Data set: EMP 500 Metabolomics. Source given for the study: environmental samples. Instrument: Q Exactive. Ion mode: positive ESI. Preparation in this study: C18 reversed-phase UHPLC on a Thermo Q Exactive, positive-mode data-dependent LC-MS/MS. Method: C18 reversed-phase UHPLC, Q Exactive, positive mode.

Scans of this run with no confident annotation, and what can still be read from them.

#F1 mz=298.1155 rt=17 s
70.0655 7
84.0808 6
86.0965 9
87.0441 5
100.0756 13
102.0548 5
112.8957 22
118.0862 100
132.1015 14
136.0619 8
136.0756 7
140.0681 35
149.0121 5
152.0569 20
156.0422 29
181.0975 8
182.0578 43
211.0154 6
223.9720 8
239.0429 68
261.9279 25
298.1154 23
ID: Tentative composition C11H16N5O5+. This scan alone may not settle the call. Estimated probability 0.55.
Peak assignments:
  70.0655 C4H8N+
  84.0808 C5H10N+
  86.0965 C5H12N+
  87.0441 C4H7O2+
  100.0756 C5H10NO+
  102.0548 C4H8NO2+
  118.0862 C5H12NO2+
  136.0619 C5H6N5+
  136.0756 C8H10NO+
  152.0569 C5H6N5O+
  181.0975 C9H13N2O2+
  298.1154 precursor

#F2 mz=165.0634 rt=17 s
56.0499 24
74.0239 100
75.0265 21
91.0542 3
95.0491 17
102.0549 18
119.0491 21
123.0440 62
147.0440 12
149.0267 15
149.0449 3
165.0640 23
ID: Tentative composition C6H10N2NaO2+. This ion alone may not settle the call. Estimated probability 0.60.
Peak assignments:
  56.0499 C3H6N+
  74.0239 C2H4NO2+ (loss of C4H6NNa)
  95.0491 C6H7O+ (loss of H3N2NaO)
  102.0549 C4H8NO2+ (loss of C2H2NNa)
  165.0640 precursor

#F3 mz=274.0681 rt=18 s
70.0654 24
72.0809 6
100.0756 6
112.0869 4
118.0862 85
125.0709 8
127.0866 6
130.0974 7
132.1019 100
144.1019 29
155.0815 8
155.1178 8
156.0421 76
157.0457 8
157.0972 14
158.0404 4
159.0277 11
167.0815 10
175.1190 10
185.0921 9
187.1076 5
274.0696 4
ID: Tentative formulas, best first: C7H17NO8P+ 0.31. Small ions: 118.0862 C5H12NO2+, 72.0809 C4H10N+, 70.0654 C4H8N+. Often a marker: 70.0654 (proline immonium); isomers are possible.
